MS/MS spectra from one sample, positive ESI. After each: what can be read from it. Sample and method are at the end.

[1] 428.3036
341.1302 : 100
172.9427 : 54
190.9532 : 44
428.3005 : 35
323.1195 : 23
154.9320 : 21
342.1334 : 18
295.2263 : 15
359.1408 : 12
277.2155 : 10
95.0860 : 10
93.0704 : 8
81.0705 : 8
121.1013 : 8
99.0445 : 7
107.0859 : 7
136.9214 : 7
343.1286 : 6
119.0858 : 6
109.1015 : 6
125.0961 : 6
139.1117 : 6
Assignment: Low-mass fragments fit 121.1013 C9H13+, 119.0858 C9H11+, 109.1015 C8H13+, 107.0859 C8H11+, 99.0445 C5H7O2+, 95.0860 C7H11+, 93.0704 C7H9+, 81.0705 C6H9+. It comes off at 293 s.

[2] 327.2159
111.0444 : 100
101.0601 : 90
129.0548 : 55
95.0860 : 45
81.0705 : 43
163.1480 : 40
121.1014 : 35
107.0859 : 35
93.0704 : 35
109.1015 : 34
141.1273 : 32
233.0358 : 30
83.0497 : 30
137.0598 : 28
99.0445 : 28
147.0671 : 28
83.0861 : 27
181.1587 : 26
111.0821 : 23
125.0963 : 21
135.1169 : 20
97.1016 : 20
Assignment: Tentative composition C18H31O5+. Estimated probability 0.85. It comes off at 292 s.
Annotated peaks: 181.1587: C12H21O+ (C6H10O4 lost); 163.1480: C12H19+ (C6H12O5 lost); 141.1273: C9H17O+ (C9H14O4 lost); 137.0598: C8H9O2+ (C10H22O3 lost); 135.1169: C10H15+ (C8H16O5 lost); 129.0548: C6H9O3+ (C12H22O2 lost); 125.0963: C8H13O+; 121.1014: C9H13+; 111.0444: C6H7O2+; 109.1015: C8H13+; 107.0859: C8H11+; 101.0601: C5H9O2+; 99.0445: C5H7O2+; 97.1016: C7H13+; 95.0860: C7H11+; 93.0704: C7H9+; 83.0861: C6H11+; 83.0497: C5H7O+; 81.0705: C6H9+

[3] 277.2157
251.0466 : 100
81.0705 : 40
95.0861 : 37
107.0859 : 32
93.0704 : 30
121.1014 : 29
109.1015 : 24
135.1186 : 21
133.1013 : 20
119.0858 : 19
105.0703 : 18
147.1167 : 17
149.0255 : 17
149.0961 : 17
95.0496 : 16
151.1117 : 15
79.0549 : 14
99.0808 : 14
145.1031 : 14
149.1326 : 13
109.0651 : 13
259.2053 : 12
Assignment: Losses from the precursor: H2O to 259.2053. Low-mass fragments fit 149.1326 C11H17+, 147.1167 C11H15+, 133.1013 C10H13+, 121.1014 C9H13+, 119.0858 C9H11+, 109.1015 C8H13+, 109.0651 C7H9O+, 107.0859 C8H11+, 105.0703 C8H9+, 99.0808 C6H11O+, 95.0861 C7H11+, 95.0496 C6H7O+, 93.0704 C7H9+, 81.0705 C6H9+, 79.0549 C6H7+. It comes off at 291 s.

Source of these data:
Listed for the study as a whole: Homo sapiens, environmental samples
MS platform: Orbitrap (Q-Exactive)
Preparation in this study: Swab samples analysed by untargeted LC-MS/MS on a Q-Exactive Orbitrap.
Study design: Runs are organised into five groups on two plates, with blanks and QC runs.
This injection: material: swab
